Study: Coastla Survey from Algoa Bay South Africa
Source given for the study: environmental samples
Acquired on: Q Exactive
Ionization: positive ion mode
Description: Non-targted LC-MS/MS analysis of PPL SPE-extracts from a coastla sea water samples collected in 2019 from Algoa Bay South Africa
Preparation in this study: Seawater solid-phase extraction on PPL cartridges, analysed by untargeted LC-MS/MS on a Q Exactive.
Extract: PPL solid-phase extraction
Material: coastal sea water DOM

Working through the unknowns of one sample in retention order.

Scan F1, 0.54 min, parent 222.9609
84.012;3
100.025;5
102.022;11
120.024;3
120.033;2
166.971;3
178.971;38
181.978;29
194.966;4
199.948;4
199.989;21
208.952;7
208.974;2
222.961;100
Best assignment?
Likely inorganic or metal-containing ion. This scan alone may not settle the call.

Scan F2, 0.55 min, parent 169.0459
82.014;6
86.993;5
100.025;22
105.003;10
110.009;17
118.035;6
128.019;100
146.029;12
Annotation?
Probably not a sample metabolite as such: magnesium adduct ion, MgC5H9N2O3+.

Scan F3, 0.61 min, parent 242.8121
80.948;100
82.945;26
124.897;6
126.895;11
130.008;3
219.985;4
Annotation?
Likely inorganic or metal-containing ion.

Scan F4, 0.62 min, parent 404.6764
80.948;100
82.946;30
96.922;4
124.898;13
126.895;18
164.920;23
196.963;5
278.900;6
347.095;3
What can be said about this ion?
Likely inorganic or metal-containing ion.

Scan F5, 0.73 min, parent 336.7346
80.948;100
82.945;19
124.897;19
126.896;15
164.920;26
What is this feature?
Likely inorganic or metal-containing ion.

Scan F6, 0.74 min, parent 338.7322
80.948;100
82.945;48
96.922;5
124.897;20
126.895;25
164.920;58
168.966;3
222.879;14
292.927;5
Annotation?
Likely inorganic or metal-containing ion.

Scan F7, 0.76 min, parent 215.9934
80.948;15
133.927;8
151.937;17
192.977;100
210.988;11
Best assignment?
Likely inorganic or metal-containing ion.

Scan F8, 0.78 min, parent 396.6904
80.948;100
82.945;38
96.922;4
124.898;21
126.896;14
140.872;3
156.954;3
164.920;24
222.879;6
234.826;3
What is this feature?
Likely inorganic or metal-containing ion.

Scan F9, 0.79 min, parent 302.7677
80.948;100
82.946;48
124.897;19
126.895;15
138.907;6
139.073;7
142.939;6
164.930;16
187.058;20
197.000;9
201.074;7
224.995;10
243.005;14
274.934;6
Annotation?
Likely inorganic or metal-containing ion. This scan alone may not settle the call.

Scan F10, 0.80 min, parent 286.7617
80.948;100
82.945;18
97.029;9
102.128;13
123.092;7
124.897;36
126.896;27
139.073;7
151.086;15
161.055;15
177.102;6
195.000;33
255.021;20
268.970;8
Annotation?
Likely inorganic or metal-containing ion. This scan alone may not settle the call.

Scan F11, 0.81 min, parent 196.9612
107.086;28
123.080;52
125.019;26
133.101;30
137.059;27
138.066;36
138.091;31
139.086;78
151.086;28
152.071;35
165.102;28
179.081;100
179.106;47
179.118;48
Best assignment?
Likely inorganic or metal-containing ion. This scan alone may not settle the call.

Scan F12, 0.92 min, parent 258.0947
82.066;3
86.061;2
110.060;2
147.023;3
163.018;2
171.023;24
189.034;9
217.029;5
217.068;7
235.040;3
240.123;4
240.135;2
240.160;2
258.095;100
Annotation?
The ion is C9H17NNaO6+. Another ion of the same compound would help confirm this.

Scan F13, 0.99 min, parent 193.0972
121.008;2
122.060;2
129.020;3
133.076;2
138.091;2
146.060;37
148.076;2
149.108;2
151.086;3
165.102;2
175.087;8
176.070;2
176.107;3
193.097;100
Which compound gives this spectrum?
Tentatively 3-[2-(hydroxyamino)ethyl]-1H-indol-5-ol, ONCCc1c[nH]c2ccc(O)cc12 (C10H12N2O2, [M+H]+).
Chance of each structure for C10H12N2O2 [M+H]+: 3-[2-(hydroxyamino)ethyl]-1H-indol-5-ol, ONCCc1c[nH]c2ccc(O)cc12, p=0.57; O=c1cccc2n1CC1CC2CNO1 (in silico), p=0.03; none of these, p=0.40
Peaks: m/z 193.097 precursor; m/z 176.070 C10H10NO2+ loss of NH3; m/z 175.087 C10H11N2O+ loss of H2O; m/z 165.102 C9H13N2O+ loss of CO; m/z 151.086 C8H11N2O+ loss of C2H2O; m/z 149.108 C9H13N2+ loss of CO2; m/z 148.076 C9H10NO+ loss of CH3NO; m/z 146.060 C9H8NO+ loss of CH5NO; m/z 138.091 C8H12NO+ loss of C2HNO; m/z 133.076 C8H9N2+ loss of C2H4O2; m/z 122.060 C7H8NO+ loss of C3H5NO

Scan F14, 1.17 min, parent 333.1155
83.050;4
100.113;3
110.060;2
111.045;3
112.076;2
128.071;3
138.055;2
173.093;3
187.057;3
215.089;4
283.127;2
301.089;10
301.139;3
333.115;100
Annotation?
Losses from the precursor: CH4O to 301.089, C6H10O4 to 187.057. Small ions: 173.093 C7H13N2O3+, 138.055 C7H8NO2+, 128.071 C6H10NO2+, 112.076 C6H10NO+, 111.045 C6H7O2+, 110.060 C6H8NO+, 100.113 C6H14N+.

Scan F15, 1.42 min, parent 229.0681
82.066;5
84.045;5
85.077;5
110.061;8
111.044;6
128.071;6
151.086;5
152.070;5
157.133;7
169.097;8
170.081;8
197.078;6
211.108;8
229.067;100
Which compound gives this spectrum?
No annotation.

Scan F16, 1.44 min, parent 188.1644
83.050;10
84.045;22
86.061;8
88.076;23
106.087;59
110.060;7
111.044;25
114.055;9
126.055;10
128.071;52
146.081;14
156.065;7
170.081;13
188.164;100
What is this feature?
Likely formula C10H21NO2 ([M+H]+, ion C10H22NO2+).

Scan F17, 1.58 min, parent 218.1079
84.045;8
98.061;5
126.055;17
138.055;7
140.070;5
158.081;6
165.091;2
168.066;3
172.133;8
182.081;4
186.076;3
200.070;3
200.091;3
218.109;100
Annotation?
Small ions: 172.133 C9H18NO2+, 98.061 C5H8NO+.

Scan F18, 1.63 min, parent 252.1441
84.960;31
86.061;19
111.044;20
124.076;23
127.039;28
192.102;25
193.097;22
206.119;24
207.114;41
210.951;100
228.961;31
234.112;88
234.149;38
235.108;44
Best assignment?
Best ion formula, uncertain: C10H22NO6+. Another ion of the same compound would help confirm this.

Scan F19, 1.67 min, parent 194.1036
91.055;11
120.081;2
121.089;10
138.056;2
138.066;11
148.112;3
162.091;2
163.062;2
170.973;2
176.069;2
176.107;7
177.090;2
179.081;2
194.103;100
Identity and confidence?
Best ion formula, uncertain: C8H12N5O+. This scan alone may not settle the call.

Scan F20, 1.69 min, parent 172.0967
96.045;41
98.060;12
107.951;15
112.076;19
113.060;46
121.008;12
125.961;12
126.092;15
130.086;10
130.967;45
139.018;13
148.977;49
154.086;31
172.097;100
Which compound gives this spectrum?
The ion is C8H14NO3+.
Peaks: m/z 172.097 precursor; m/z 154.086 C8H12NO2+ loss of H2O; m/z 130.086 C6H12NO2+ loss of C2H2O; m/z 126.092 C7H12NO+ loss of CH2O2; m/z 113.060 C6H9O2+ loss of C2H5NO; m/z 112.076 C6H10NO+ loss of C2H4O2; m/z 98.060 C5H8NO+ loss of C3H6O2; m/z 96.045 C5H6NO+ loss of C3H8O2

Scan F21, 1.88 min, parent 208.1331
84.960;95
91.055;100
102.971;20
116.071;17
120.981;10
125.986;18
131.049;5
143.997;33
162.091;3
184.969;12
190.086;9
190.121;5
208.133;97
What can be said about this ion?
The ion is C12H18NO2+.

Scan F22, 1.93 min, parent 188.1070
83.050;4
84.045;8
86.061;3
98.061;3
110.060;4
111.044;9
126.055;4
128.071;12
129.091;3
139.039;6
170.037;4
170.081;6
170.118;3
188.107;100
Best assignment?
Best ion formula, uncertain: C12H14NO+.

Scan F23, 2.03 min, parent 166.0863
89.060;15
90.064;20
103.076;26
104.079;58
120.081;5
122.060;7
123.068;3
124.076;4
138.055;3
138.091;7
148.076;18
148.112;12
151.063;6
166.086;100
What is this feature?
Likely formula C9H11NO2 ([M+H]+, ion C9H12NO2+).

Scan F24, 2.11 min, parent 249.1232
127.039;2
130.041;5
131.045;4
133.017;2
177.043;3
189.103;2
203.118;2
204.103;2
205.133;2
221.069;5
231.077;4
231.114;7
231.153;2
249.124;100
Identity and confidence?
The ion is C13H17N2O3+.
Peaks: m/z 249.124 precursor; m/z 205.133 C12H17N2O+ loss of CO2; m/z 203.118 C12H15N2O+ loss of CH2O2; m/z 189.103 C11H13N2O+ loss of C2H4O2; m/z 131.045 C4H7N2O3+; m/z 130.041 C9H6O+•; m/z 127.039 C6H7O3+

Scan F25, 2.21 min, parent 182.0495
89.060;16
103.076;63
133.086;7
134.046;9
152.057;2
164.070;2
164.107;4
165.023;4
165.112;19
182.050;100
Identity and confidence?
Likely formula C6H7N5S ([M+H]+, ion C6H8N5S+).

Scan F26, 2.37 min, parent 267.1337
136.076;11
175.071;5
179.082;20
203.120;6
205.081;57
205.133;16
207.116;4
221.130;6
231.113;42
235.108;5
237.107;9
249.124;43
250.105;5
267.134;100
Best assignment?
Likely formula C13H18N2O4 ([M+H]+, ion C13H19N2O4+).
Peaks: m/z 267.134 precursor; m/z 249.124 C13H17N2O3+ loss of H2O; m/z 235.108 C12H15N2O3+ loss of CH4O; m/z 231.113 C13H15N2O2+ loss of 2 H2O; m/z 205.133 C12H17N2O+ loss of CH2O3; m/z 179.082 C9H11N2O2+ loss of C4H8O2; m/z 175.071 C6H11N2O4+ loss of C7H8; m/z 136.076 C8H10NO+

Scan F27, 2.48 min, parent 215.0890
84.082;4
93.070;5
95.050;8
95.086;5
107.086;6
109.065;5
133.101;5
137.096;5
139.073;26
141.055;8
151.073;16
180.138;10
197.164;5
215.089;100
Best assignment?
Losses from the precursor: CH2O2 + H2O to 151.073. Small ions: 141.055 C7H9O3+.

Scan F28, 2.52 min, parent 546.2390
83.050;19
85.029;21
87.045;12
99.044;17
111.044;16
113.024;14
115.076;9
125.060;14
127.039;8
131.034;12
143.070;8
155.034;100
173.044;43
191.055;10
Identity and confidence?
Best ion formula, uncertain: C21H40NO15+.
Peaks: m/z 191.055 C7H11O6+; m/z 173.044 C7H9O5+; m/z 155.034 C7H7O4+; m/z 143.070 C7H11O3+; m/z 131.034 C5H7O4+; m/z 127.039 C6H7O3+; m/z 125.060 C7H9O2+; m/z 115.076 C6H11O2+; m/z 113.024 C5H5O3+; m/z 111.044 C6H7O2+; m/z 99.044 C5H7O2+; m/z 87.045 C4H7O2+; m/z 85.029 C4H5O2+; m/z 83.050 C5H7O+

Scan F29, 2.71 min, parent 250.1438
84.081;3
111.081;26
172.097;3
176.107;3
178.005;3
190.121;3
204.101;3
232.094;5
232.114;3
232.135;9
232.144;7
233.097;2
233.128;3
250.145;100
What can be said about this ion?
The ion is C14H20NO3+. This scan alone may not settle the call.
Peaks: m/z 250.145 precursor; m/z 176.107 C11H14NO+ loss of C3H6O2; m/z 172.097 C8H14NO3+ loss of C6H6; m/z 111.081 C7H11O+; m/z 84.081 C5H10N+
